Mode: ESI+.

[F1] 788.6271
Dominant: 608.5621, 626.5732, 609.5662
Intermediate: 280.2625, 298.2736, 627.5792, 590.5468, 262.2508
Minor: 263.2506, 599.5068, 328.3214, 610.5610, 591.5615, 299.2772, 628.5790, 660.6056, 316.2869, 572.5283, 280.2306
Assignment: A weak lead: HexCer 38:1;O4, C44H85NO10, [M+H]+. Confidence 0.62. Observed at 10.7 min.
Assigned peaks: 262.2508 C18H32N+ | 280.2625 C18H34NO+ | 298.2736 C18H36NO2+ | 328.3214 C20H42NO2+ | 590.5468 C38H72NO3+ | 608.5621 C38H74NO4+ | 626.5732 C38H76NO5+

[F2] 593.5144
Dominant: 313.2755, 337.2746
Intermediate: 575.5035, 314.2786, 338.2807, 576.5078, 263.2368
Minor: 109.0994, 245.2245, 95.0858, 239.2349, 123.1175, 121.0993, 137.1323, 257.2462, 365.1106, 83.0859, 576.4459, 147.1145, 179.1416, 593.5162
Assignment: The ion is C37H69O5+. Observed at 11.1 min.

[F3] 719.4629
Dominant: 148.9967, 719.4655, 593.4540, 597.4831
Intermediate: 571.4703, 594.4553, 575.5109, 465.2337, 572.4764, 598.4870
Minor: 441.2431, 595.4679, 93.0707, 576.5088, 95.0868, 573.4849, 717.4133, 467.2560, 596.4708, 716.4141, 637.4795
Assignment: C39H69NaO8P+; most likely C39H69O8P as [M+Na]+. No structure assigned. Likely class: Glycerophospholipids. Confidence 0.91. Observed at 11.2 min.
Candidates for C39H69O8P [M+Na]+, with the chance of each: 30% CCC=CCC=CCC=CCCCCCCCC(=O)OC(COC(=O)CCCCCCCC=CCCCCCC)COP(=O)(O)OCC | 4% CCC=CCC=CCC=CCCCCCCCCCC(=O)OC(COC(=O)CCCCCCCC=CCCCC)COP(=O)(O)OCC | 4% CCC=CCC=CCC=CCCCCCCCC(=O)OCC(COP(=O)(O)OCC)OC(=O)CCCCCCCC=CCCCCCC (in silico) | 62% not listed
Assigned peaks: 93.0707 C7H9+ | 148.9967 C2H7NaO4P+ | 465.2337 C23H39NaO6P+ | 467.2560 C25H40O6P+ | 595.4679 C37H64NaO4+ | 597.4831 C37H66NaO4+ | 637.4795 C39H66NaO5+ (H3O3P lost) | 719.4655 C39H69NaO8P+ precursor

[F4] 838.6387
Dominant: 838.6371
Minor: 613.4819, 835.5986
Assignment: A weak lead: HexCer 40:1;O4, C46H89NO10, [M+Na]+. Another ion of the same compound would help confirm this. Confidence 0.62. Observed at 11.3 min.

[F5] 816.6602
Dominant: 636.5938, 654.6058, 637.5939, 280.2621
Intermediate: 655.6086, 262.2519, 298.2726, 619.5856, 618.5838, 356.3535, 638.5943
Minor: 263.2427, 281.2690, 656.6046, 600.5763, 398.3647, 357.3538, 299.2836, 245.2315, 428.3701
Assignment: A weak lead: HexCer 40:1;O4, C46H89NO10, [M+H]+. A better scan would help confirm this. Confidence 0.61. Observed at 11.3 min.
Assigned peaks: 262.2519 C18H32N+ | 280.2621 C18H34NO+ | 298.2726 C18H36NO2+ | 356.3535 C22H46NO2+ | 618.5838 C40H76NO3+ | 636.5938 C40H78NO4+ | 637.5939 C44H77O2+ | 654.6058 C40H80NO5+

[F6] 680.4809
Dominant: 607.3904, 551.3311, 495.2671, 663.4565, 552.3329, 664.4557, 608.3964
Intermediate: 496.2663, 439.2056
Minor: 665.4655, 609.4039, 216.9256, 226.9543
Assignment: Likely Tris(2,4-di-tert-butylphenyl)phosphate, CC(C)(C)c1ccc(OP(=O)(Oc2ccc(C(C)(C)C)cc2C(C)(C)C)Oc2ccc(C(C)(C)C)cc2C(C)(C)C)c(C(C)(C)C)c1 (C42H63O4P, [M+NH4]+). Likely class: Organic phosphoric acids and derivatives. Confidence 0.80. Observed at 11.8 min.
Candidates for C42H63O4P [M+NH4]+, with the chance of each: 80% Tris(2,4-di-tert-butylphenyl)phosphate, CC(C)(C)c1ccc(OP(=O)(Oc2ccc(C(C)(C)C)cc2C(C)(C)C)Oc2ccc(C(C)(C)C)cc2C(C)(C)C)c(C(C)(C)C)c1 | 20% not listed
Assigned peaks: 495.2671 C30H40O4P+ | 552.3329 C34H49O4P+• | 607.3904 C38H56O4P+ (C4H11N lost) | 609.4039 C38H58O4P+ (C4H9N lost) | 664.4557 C42H65O4P+•

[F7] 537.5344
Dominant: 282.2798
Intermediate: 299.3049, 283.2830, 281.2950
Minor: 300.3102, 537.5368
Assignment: [M+H]+ of C34H68N2O2; a weak lead is N-[2-(hexadecanoylamino)ethyl]hexadecanamide, CCCCCCCCCCCCCCCC(=O)NCCNC(=O)CCCCCCCCCCCCCCC or something close to it. Likely class: Fatty Acyls. Confidence 0.68. Observed at 11.9 min.
Candidates for C34H68N2O2 [M+H]+, with the chance of each: 68% N-[2-(hexadecanoylamino)ethyl]hexadecanamide, CCCCCCCCCCCCCCCC(=O)NCCNC(=O)CCCCCCCCCCCCCCC | 32% not listed
Assigned peaks: 281.2950 C18H37N2+ | 282.2798 C18H36NO+ | 299.3049 C18H39N2O+ | 537.5368 C34H69N2O2+ precursor

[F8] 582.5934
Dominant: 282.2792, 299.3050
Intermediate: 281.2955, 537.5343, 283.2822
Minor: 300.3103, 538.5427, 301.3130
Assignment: Likely N-[2-(hexadecanoylamino)ethyl]octadecanamide, CCCCCCCCCCCCCCCCCC(=O)NCCNC(=O)CCCCCCCCCCCCCCC or a close isomer (C36H72N2O2, [M+NH4]+). Confidence 0.71. Observed at 11.9 min.
Candidates for C36H72N2O2 [M+NH4]+, with the chance of each: 71% N-[2-(hexadecanoylamino)ethyl]octadecanamide, CCCCCCCCCCCCCCCCCC(=O)NCCNC(=O)CCCCCCCCCCCCCCC | 29% not listed
Assigned peaks: 281.2955 C18H37N2+ | 282.2792 C18H36NO+ | 299.3050 C18H39N2O+ | 537.5343 C34H69N2O2+ (C2H7N lost)

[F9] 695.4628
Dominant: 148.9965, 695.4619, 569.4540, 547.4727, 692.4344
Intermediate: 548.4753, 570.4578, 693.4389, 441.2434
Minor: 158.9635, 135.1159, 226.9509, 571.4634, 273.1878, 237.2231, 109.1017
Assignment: Likely CCCCCCC=CCCCCCCCC(=O)OCC(COP(=O)(O)OCC)OC(=O)CCCCCCCC=CCCCCCC or a close isomer (C37H69O8P, [M+Na]+). Likely class: Glycerophospholipids. Confidence 0.90. Observed at 12.7 min.
Candidates for C37H69O8P [M+Na]+, with the chance of each: 16% CCCCCCC=CCCCCCCCC(=O)OCC(COP(=O)(O)OCC)OC(=O)CCCCCCCC=CCCCCCC | 8% CCCCC=CCCCCCCCC(=O)OCC(COP(=O)(O)OCC)OC(=O)CCCCCCCC=CCCCCCCCC | 7% CCCCCC=CCCCCCCCC(=O)OCC(COP(=O)(O)OCC)OC(=O)CCCCCCCC=CCCCCCCC | 5% CCCCCCC=CCC=CCCCCCCCC(=O)OC(COC(=O)CCCCCCCCCCCC)COP(=O)(O)OCC | 64% not listed
Assigned peaks: 109.1017 C8H13+ | 135.1159 C10H15+ | 148.9965 C2H7NaO4P+ | 547.4727 C35H63O4+ | 695.4619 C37H69NaO8P+ precursor

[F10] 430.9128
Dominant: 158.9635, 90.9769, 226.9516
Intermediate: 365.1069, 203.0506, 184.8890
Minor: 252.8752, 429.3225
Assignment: Reads as salt cluster ion (C6H6O12Na7+). Confidence 0.84. Observed at 13.1 min.

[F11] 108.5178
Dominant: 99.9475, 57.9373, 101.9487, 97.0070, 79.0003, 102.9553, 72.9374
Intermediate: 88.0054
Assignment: Likely inorganic or metal-containing ion. A better scan would help confirm this. Confidence 0.76. Observed at 13.2 min.

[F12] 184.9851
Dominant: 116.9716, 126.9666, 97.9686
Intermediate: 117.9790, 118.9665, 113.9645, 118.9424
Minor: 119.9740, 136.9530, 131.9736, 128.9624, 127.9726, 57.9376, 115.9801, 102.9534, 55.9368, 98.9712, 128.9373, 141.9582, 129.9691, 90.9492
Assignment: Likely inorganic or metal-containing ion. Confidence 0.80. Observed at 13.2 min.

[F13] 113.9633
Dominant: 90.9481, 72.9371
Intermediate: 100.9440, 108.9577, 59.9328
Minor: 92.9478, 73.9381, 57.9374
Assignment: Likely inorganic or metal-containing ion. Confidence 0.80. Observed at 13.3 min.

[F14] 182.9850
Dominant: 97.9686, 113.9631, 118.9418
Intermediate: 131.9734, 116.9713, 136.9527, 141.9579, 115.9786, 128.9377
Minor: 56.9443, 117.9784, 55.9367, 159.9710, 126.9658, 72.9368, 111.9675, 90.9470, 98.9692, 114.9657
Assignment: Likely inorganic or metal-containing ion. Confidence 0.80. Observed at 13.3 min.

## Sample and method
Source given for the study: food metagenome
Acquired on: maXis
Material: food
Extract: ethanol-water
Method: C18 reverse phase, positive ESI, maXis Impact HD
Study: GFOP - Food - Plate1-26;28
Keywords: Food, Global FoodOmics, GFOP, Beverage
